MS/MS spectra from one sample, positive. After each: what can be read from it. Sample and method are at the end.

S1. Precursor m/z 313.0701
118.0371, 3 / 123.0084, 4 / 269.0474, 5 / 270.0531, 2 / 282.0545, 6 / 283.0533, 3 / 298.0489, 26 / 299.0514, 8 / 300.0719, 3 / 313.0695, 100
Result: C17H13O6+; most likely C17H12O6 as [M+H]+. No structure assigned. Estimated probability 0.77. It comes off at 13.6 min.

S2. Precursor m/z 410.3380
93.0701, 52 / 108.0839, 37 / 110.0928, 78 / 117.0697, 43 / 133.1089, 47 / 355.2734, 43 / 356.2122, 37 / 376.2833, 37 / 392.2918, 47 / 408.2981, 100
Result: Small ions: 93.0701 C7H9+. It comes off at 13.7 min.

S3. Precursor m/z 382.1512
103.0542, 3 (C8H7+) / 109.0525, 3 / 134.0435, 10 (C4H8NO4+) / 152.0588, 3 / 182.0513, 7 / 250.1084, 11 / 281.0905, 5 / 309.0870, 6 (C14H17N2O4S+ (loss of C2H7N3)) / 380.3129, 3 / 382.1546, 100 (precursor)
Result: Tentative composition C16H24N5O4S+. This scan alone may not settle the call. Estimated probability 0.72. It comes off at 13.7 min.
Structure candidates for C16H23N5O4S [M+H]+, most likely first: 0.45 CSc1nc(NCC=C(C)C)c2ncn(C3OC(CO)C(O)C3O)c2n1 | 0.55 none of these

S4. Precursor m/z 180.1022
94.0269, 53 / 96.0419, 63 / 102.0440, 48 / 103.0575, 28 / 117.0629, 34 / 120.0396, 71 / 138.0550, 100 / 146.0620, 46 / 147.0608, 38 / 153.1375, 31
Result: C10H14NO2+; most likely C10H13NO2 as [M+H]+. No structure assigned. Much of the strong signal is not assigned to this ion. It comes off at 13.7 min.

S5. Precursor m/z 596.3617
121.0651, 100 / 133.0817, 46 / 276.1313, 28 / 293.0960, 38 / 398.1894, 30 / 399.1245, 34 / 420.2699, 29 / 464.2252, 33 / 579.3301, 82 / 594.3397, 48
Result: Losses from the precursor: NH3 to 579.3301. It comes off at 13.8 min.

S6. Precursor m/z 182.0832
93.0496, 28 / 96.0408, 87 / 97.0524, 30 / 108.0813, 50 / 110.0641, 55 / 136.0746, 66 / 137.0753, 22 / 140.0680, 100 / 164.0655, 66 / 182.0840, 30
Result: Tentative composition C9H12NO3+. This scan alone may not settle the call. Much of the strong signal is not assigned to this ion. It comes off at 13.8 min.

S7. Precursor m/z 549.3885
102.0880, 18 / 317.2332, 4 / 495.3579, 9 (C31H47N2O3+ (loss of 3 H2O)) / 496.3539, 5 / 513.3636, 26 (C31H49N2O4+ (loss of 2 H2O)) / 514.3650, 11 / 531.3774, 100 (C31H51N2O5+ (loss of H2O)) / 532.3780, 33 / 533.3806, 9 / 549.3864, 99 (precursor)
Result: Tentative composition C31H53N2O6+. Estimated probability 0.68. It comes off at 13.8 min.

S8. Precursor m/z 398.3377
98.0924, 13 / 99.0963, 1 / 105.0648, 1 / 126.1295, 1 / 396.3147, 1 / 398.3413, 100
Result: Tentative composition C27H44NO+. This scan alone may not settle the call. It comes off at 13.9 min.

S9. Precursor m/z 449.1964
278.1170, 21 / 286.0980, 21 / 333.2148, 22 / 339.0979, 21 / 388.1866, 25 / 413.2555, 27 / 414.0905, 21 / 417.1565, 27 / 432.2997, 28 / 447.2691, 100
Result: Tentative composition C20H33O11+. This scan alone may not settle the call. Much of the strong signal is not assigned to this ion. It comes off at 13.9 min.

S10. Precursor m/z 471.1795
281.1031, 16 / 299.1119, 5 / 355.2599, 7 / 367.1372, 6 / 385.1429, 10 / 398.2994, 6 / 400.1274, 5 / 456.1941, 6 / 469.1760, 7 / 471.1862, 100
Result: Tentative composition C20H32NaO11+. This ion alone may not settle the call. It comes off at 13.9 min.

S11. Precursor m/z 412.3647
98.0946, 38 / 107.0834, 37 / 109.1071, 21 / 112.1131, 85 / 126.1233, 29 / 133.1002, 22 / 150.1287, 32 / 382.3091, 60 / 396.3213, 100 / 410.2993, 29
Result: Small ions: 150.1287 C10H16N+, 112.1131 C7H14N+, 98.0946 C6H12N+. It comes off at 13.9 min.

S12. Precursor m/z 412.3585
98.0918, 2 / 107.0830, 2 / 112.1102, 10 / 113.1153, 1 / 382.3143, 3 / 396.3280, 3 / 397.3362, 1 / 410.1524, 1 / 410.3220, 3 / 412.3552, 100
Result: Small ions: 112.1102 C7H14N+. Tentative formulas, best first: C28H46NO+ (31% of fragment height); C25H50NOS+ (37% of fragment height). It comes off at 14.0 min.

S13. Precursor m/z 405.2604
109.0953, 10 / 117.0669, 11 / 269.1629, 11 / 323.2292, 34 / 333.2333, 10 / 351.2279, 100 (C24H31O2+ (loss of 3 H2O)) / 352.2294, 15 / 369.2404, 99 (C24H33O3+ (loss of 2 H2O)) / 370.2463, 24 / 387.2563, 30
Result: Tentative composition C24H37O5+. Likely class: Steroids and steroid derivatives. Estimated probability 0.57. It comes off at 14.0 min.

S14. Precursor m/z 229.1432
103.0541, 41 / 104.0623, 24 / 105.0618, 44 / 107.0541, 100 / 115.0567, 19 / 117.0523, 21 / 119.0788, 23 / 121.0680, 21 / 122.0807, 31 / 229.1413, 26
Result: Small ions: 117.0523 C5H9O3+. It comes off at 14.0 min.

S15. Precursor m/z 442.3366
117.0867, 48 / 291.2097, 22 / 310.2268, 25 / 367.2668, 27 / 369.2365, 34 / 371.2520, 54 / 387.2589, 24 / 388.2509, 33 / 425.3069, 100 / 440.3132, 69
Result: Losses from the precursor: NH3 to 425.3069. It comes off at 14.1 min.

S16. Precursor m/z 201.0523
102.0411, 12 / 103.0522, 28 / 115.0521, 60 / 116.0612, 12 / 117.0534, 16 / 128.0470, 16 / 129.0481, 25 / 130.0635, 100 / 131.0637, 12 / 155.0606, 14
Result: Losses from the precursor: C3H2O3 to 115.0521. It comes off at 14.2 min.

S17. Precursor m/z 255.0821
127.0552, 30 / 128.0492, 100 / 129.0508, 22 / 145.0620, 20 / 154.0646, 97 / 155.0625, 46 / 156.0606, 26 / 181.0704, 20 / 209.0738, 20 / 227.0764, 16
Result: Losses from the precursor: CH2O2 to 209.0738. Tentative formulas, best first: C11H15N2O3S+ (87% of fragment height). It comes off at 14.2 min.

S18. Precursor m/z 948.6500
412.2822, 100 / 413.2891, 93 / 414.2930, 31 / 430.2977, 35 / 431.2968, 42 / 466.3138, 68 / 467.3179, 51 / 488.2998, 35 / 932.6229, 53 (C51H86N3O12+ (loss of CH4)) / 933.6274, 54
Result: [2M+NH4]+ of C26H43NO6; best candidate, uncertain: glycocholic acid, CC(CCC(=O)NCC(=O)O)C1CCC2C3C(O)CC4CC(O)CCC4(C)C3CC(O)C12C. Likely class: Steroids and steroid derivatives. This ion alone may not settle the call. Estimated probability 0.53. It comes off at 14.3 min.

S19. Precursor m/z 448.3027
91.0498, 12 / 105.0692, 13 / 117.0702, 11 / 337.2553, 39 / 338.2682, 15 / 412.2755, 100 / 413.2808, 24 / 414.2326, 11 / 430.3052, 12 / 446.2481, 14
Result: Tentative composition C26H42NO5+. It comes off at 14.3 min.

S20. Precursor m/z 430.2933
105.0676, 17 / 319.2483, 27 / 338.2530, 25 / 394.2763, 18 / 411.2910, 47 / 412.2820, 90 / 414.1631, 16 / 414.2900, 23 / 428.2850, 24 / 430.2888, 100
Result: Ion formula C24H41NNaO4+; adduct and structure open. This ion alone may not settle the call. It comes off at 14.3 min.

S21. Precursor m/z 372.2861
105.0671, 13 / 119.0863, 7 (C9H11+) / 270.2446, 11 (C16H32NO2+) / 319.2447, 14 / 320.2457, 8 / 337.2536, 58 (C24H33O+ (loss of H2O + NH3)) / 338.2533, 11 / 354.2780, 100 (C24H36NO+ (loss of H2O)) / 355.2746, 25 / 372.2823, 18
Result: Tentative composition C24H38NO2+. This scan alone may not settle the call. Estimated probability 0.89. It comes off at 14.4 min.
Structure candidates, most likely first: 0.19 CC(CCC(N)=O)C1CCC2C3C(O)CC4CC(O)CCC4(C)C3CC(O)C12C as [M+H-2H2O]+ | 0.16 CC(CCC(N)=O)C1CCC2=C3CCC4CC(O)CCC4(C)C3CC(O)C21C as [M+H-H2O]+ | 0.05 CC(CCC(N)=O)C1CCC2C3C(=O)CC4CC(O)CCC4(C)C3CCC12C as [M+H-H2O]+ | 0.60 none of these

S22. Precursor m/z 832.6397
337.2510, 43 (C24H33O+) / 338.2551, 28 / 354.2766, 100 / 355.2807, 61 (C21H39O4+) / 372.2873, 27 / 408.3093, 100 / 409.3117, 60 / 815.6091, 37 (C48H83N2O8+ (loss of NH3)) / 816.6143, 88 (C47H82N3O8+ (loss of CH4)) / 817.6182, 32
Result: Tentative composition C48H86N3O8+. This ion alone may not settle the call. Estimated probability 0.87. It comes off at 14.4 min.

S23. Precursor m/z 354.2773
91.0520, 28 (C7H7+) / 105.0642, 28 / 107.0791, 17 / 119.0881, 19 / 260.1927, 13 / 319.2438, 46 (C24H31+ (loss of H2O + NH3)) / 337.2519, 100 (C24H33O+ (loss of NH3)) / 338.2519, 34 / 352.1658, 13 / 354.2794, 96 (precursor)
Result: Tentative composition C24H36NO+. This ion alone may not settle the call. Estimated probability 0.84. It comes off at 14.5 min.

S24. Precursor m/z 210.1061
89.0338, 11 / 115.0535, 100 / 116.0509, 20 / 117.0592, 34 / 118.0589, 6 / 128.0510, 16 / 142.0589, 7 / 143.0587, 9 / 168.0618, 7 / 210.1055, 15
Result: Tentative formulas, best first: C10H16N3S+ (51% of fragment height). It comes off at 14.5 min.

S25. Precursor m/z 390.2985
119.0913, 13 / 157.0957, 14 / 319.2435, 28 (C24H31+ (loss of H9NO3)) / 337.2495, 90 (C24H33O+ (loss of 2 H2O + NH3)) / 338.2603, 19 / 353.2459, 31 / 354.2738, 100 (C24H36NO+ (loss of 2 H2O)) / 355.2726, 40 / 371.2535, 14 / 372.2598, 19
Result: Tentative composition C24H40NO3+. Estimated probability 0.81. It comes off at 14.5 min.
Structure candidates, most likely first: 0.19 CC(CCC(N)=O)C1CCC2C3C(=O)CC4CC(O)CCC4(C)C3CCC12C as [M+H]+ | 0.18 CC(CCC(N)=O)C1CCC2C3C(O)CC4CC(O)CCC4(C)C3CC(O)C12C as [M+H-H2O]+ | 0.63 none of these

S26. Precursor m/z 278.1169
91.0500, 12 / 104.0475, 2 (C7H6N+) / 115.0520, 13 (C9H7+) / 116.0587, 3 / 117.0551, 6 / 118.0642, 1 (C8H8N+) / 130.0628, 5 (C9H8N+) / 142.0644, 4 (C10H8N+) / 143.0706, 25 / 278.1159, 100 (precursor)
Result: Tentative composition C18H16NO2+. Estimated probability 0.80. It comes off at 14.6 min.

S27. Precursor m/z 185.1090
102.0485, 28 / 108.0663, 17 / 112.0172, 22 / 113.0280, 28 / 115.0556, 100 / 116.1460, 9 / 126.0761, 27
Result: Tentative formulas, best first: C12H13N2+ (50% of fragment height). It comes off at 14.7 min.

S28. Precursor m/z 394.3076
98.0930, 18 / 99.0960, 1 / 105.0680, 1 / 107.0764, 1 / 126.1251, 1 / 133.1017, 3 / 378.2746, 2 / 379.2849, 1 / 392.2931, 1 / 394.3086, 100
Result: C27H40NO+; most likely C27H39NO as [M+H]+. No structure assigned. It comes off at 15.0 min.

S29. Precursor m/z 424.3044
271.1679, 14 / 317.2240, 9 / 335.2361, 29 (C24H31O+ (loss of H11NO4)) / 336.2362, 8 / 353.2465, 100 (C24H33O2+ (loss of H9NO3)) / 354.2504, 24 / 371.2553, 48 (C24H35O3+ (loss of 2 H2O + NH3)) / 372.2585, 13 / 389.2667, 31 (C24H37O4+ (loss of H2O + NH3)) / 390.2726, 6
Result: [M+NH4]+ of C24H38O5; probably 7-Ketodeoxycholic acid, CC(CCC(=O)O)C1CCC2C3C(=O)CC4CC(O)CCC4(C)C3CC(O)C12C or a near isomer. Estimated probability 0.85. It comes off at 15.0 min.
Structure candidates for C24H38O5 [M+NH4]+, most likely first: 0.47 7-Ketodeoxycholic acid, CC(CCC(=O)O)C1CCC2C3C(=O)CC4CC(O)CCC4(C)C3CC(O)C12C | 0.53 none of these

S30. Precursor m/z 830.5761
335.2369, 19 (C24H31O+) / 353.2468, 62 (C24H33O2+) / 354.2495, 40 (C16H36NO7+) / 371.2566, 23 (C24H35O3+) / 372.2595, 16 / 389.2669, 35 (C24H37O4+) / 390.2704, 20 / 424.3037, 100 (C24H42NO5+) / 425.3064, 67 / 814.5507, 20 (C47H76NO10+ (loss of CH4))
Result: Tentative composition C48H80NO10+. This ion alone may not settle the call. Estimated probability 0.58. It comes off at 15.0 min.

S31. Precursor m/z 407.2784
105.0670, 12 / 107.0827, 8 / 307.2393, 19 (C23H31+) / 335.2363, 22 (C24H31O+ (loss of H8O4)) / 336.2428, 7 / 353.2456, 100 (C24H33O2+ (loss of 3 H2O)) / 354.2463, 27 / 371.2563, 28 (C24H35O3+ (loss of 2 H2O)) / 372.2601, 8 / 389.2621, 15
Result: [M+H]+ of C24H38O5; best candidate, uncertain: 3-alpha-7-beta-12-keto, CC(CCC(=O)O)C1CCC2C3C(O)CC4CC(O)CCC4(C)C3CC(=O)C12C. Estimated probability 0.62. It comes off at 15.1 min.
Structure candidates for C24H38O5 [M+H]+, most likely first: 0.62 3-alpha-7-beta-12-keto, CC(CCC(=O)O)C1CCC2C3C(O)CC4CC(O)CCC4(C)C3CC(=O)C12C | 0.04 3alpha,12beta-Dihydroxy-11-oxo-5beta-cholan-24-oic Acid, CC(CCC(=O)O)C1CCC2C3CCC4CC(O)CCC4(C)C3C(=O)C(O)C12C | 0.03 3alpha,9alpha-Dihydroxy-11-oxo-5beta-cholan-24-oic Acid, CC(CCC(=O)O)C1CCC2C3CCC4CC(O)CCC4(C)C3(O)C(=O)CC12C | 0.03 CC(CCC(=O)O)C1CCC2C3C(O)C(=O)C4CC(O)CCC4(C)C3CCC12C | 0.28 none of these

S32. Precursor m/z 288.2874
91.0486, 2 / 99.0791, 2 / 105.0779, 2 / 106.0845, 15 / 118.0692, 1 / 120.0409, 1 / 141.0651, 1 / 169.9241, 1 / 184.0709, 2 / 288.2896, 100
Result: Small ions: 106.0845 C4H12NO2+. Tentative formulas, best first: C17H38NO2+ (37% of fragment height). It comes off at 15.1 min.

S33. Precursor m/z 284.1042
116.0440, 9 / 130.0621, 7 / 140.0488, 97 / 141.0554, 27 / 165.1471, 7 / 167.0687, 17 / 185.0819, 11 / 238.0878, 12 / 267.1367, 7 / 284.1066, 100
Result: Tentative formulas, best first: C15H14N3O3+ (69% of fragment height). It comes off at 15.4 min.

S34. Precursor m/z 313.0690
91.0523, 2 / 118.0395, 2 / 121.9949, 1 / 123.0036, 1 (C4H4NaO3+) / 280.0414, 3 / 281.0402, 2 (C14H10NaO5+ (loss of CH4O)) / 297.0322, 2 (C14H10NaO6+ (loss of CH4)) / 298.0421, 10 / 299.0417, 3 / 313.0693, 100 (precursor)
Result: Tentative composition C15H14NaO6+. Estimated probability 0.56. It comes off at 15.4 min.

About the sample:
Sample origin: Bacillus velezensis
MS platform: micrOTOF-Q II
Method: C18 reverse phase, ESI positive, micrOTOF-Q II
Extract: ethyl acetate
Medium: A1 liquid medium
Material: bacterial culture extract
Insecticidal activity class: C
Data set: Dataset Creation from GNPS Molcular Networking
